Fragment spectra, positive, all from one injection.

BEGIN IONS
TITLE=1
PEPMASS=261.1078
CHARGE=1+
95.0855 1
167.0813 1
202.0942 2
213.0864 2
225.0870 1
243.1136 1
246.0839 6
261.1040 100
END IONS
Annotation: Mass differences fit 2 H2O to 225.0870. Small ions: 167.0813 C8H11N2O2+, 95.0855 C7H11+. Eluted at 0.6 min.

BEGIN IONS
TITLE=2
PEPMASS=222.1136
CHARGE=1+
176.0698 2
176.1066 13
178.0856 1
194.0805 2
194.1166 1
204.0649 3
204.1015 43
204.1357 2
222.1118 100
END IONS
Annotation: Mass differences fit H2O to 204.1015, CH2O2 to 176.1066. Eluted at 2.5 min.

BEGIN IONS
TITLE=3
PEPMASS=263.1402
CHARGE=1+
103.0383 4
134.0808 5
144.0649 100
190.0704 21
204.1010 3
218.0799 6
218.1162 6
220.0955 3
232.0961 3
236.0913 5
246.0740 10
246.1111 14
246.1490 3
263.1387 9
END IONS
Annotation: Small ions: 144.0649 C6H10NO3+, 134.0808 C5H12NO3+. Eluted at 1.2 min.

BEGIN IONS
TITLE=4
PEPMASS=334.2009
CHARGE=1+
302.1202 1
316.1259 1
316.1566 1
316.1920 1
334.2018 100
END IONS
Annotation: Tentative composition C19H28NO4+. Eluted at 2.7 min.

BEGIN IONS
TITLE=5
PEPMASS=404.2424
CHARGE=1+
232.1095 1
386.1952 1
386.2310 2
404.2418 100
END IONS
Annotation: Composition C23H34NO5+; not identified further. Eluted at 4.4 min.

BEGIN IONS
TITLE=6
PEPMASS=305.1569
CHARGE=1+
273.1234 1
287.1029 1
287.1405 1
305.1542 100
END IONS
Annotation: Composition C12H26NaO7+; not identified further. Another ion of the same compound would help confirm this. Eluted at 2.9 min.

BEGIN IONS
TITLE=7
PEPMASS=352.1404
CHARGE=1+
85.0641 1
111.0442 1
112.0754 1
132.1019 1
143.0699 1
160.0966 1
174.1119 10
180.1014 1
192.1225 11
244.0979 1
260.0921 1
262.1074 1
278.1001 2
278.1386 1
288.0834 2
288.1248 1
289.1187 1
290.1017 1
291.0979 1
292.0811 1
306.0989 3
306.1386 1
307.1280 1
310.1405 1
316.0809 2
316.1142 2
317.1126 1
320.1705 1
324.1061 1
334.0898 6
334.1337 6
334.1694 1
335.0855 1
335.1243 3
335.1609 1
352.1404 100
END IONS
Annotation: Mass differences fit C2H6O to 306.0989, CH2O2 + H2O to 288.1248, C2H2O3 to 278.1386. Small ions: 174.1119 C8H16NO3+, 160.0966 C7H14NO3+, 143.0699 C7H11O3+, 132.1019 C6H14NO2+, 112.0754 C6H10NO+, 111.0442 C6H7O2+, 85.0641 C5H9O+. Eluted at 1.9 min.

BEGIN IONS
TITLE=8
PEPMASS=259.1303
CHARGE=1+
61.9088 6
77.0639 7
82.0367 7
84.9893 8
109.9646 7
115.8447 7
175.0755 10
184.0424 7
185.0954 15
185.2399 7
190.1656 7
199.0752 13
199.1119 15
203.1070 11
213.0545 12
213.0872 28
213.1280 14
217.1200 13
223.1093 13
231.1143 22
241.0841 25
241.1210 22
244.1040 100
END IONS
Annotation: Mass differences fit 2 H2O to 223.1093, C2H2O to 217.1200, C2H6O to 213.0872. Eluted at 0.8 min.

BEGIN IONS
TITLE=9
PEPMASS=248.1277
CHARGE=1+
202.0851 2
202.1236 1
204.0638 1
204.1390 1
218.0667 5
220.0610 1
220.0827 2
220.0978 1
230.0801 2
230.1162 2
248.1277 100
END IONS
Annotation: Tentative composition C14H18NO3+. Eluted at 1.1 min.

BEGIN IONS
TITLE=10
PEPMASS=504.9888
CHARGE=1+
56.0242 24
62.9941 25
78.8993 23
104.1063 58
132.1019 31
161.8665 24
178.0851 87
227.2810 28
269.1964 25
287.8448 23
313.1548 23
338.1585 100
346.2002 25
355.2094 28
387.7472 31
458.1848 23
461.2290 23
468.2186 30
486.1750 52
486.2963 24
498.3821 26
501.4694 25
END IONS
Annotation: Small ions: 132.1019 C6H14NO2+, 104.1063 C5H14NO+. Commonly read as 104.1063 (choline), though other structures fit. Eluted at 3.6 min.

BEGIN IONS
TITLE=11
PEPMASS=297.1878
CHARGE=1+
81.0695 1 C6H9+
87.0263 1 C4H7S+
95.0851 1 C7H11+
109.1006 6 C8H13+ (loss of C9H16O2S)
115.0575 1 C6H11S+ (loss of C11H18O2)
123.1168 1 C9H15+ (loss of C8H14O2S)
127.0205 2 C6H7OS+ (loss of C11H22O)
127.0572 1 C7H11S+ (loss of C10H18O2)
141.0716 1
145.0314 2 C6H9O2S+ (loss of C11H20)
149.1320 1 C11H17+ (loss of C6H12O2S)
155.0521 1 C8H11OS+ (loss of C9H18O)
155.0883 1 C9H15S+ (loss of C8H14O2)
169.1034 1 C10H17S+ (loss of C7H12O2)
173.0623 3 C8H13O2S+ (loss of C9H16)
183.0835 1 C10H15OS+ (loss of C7H14O)
201.0930 1 C10H17O2S+ (loss of C7H12)
223.1127 1
237.1269 1
237.1660 6 C15H25S+ (loss of C2H4O2)
251.1063 1
251.1435 1
251.1813 1 C16H27S+ (loss of CH2O2)
269.0912 1
269.1551 1 C15H25O2S+ (loss of C2H4)
279.1383 1
279.1783 1
297.1887 100 C17H29O2S+ precursor
END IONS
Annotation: Tentative composition C17H29O2S+. Confidence 0.64. Eluted at 4.7 min.
Possible structures for C17H28O2S [M+H]+ (probability): 2-(3,7,11-trimethyldodeca-2,6,10-trienylthio)acetic acid, CC(C)=CCCC(C)=CCCC(C)=CCSCC(=O)O, p=10% | other, p=90%

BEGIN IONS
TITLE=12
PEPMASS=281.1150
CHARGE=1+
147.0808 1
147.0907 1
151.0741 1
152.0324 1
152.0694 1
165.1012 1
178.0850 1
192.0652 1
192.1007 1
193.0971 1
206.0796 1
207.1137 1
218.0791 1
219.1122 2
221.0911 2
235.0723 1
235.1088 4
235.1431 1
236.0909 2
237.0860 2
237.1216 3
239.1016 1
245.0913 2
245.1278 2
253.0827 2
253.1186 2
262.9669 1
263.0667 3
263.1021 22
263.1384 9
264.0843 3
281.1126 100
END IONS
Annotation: Mass differences fit C2H4 to 253.0827, CH2O2 to 235.1088. Eluted at 1.3 min.

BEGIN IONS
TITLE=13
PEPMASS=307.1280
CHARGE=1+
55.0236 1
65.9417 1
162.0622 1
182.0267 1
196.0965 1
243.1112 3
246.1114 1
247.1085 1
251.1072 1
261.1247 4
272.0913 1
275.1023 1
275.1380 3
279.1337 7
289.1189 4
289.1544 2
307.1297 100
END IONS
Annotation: Mass differences fit CH4O to 275.1023, H2O + NH3 to 272.0913, CH2O2 + H2O to 243.1112. Eluted at 3.9 min.

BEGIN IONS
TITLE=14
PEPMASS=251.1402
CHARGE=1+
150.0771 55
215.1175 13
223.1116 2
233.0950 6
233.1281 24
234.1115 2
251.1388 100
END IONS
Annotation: Mass differences fit H2O to 233.1281, 2 H2O to 215.1175. Eluted at 2.8 min.

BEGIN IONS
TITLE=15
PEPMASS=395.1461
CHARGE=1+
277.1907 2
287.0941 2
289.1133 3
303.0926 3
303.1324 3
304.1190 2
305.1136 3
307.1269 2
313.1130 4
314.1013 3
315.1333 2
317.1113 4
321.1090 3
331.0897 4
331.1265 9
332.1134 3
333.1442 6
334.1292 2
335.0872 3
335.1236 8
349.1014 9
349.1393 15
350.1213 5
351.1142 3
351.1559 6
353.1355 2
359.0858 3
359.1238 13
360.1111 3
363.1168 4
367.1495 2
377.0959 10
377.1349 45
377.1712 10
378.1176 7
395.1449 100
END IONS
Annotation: Mass differences fit H2O to 377.1349, 2 H2O to 359.1238, CH2O2 to 349.1393, C2H4O2 to 335.1236. Tentative formulas, best first: C19H27N2O3S2+ 0.15. Eluted at 2.2 min.

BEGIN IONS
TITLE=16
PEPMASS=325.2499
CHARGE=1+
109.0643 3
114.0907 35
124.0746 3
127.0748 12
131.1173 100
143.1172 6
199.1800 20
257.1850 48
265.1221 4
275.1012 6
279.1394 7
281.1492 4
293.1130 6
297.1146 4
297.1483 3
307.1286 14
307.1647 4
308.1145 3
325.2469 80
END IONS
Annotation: Small ions: 131.1173 C6H15N2O+, 127.0748 C7H11O2+, 114.0907 C6H12NO+. Eluted at 3.8 min.

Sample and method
Source given for the study: environmental samples
MS platform: LTQ Orbitrap Elite
Sample metadata: method: positive mode DDA LC-MS/MS, LTQ Orbitrap Elite; extract: PPL solid-phase extraction; material: seawater dissolved organic matter; setting: coastal pier, diel sampling
Project: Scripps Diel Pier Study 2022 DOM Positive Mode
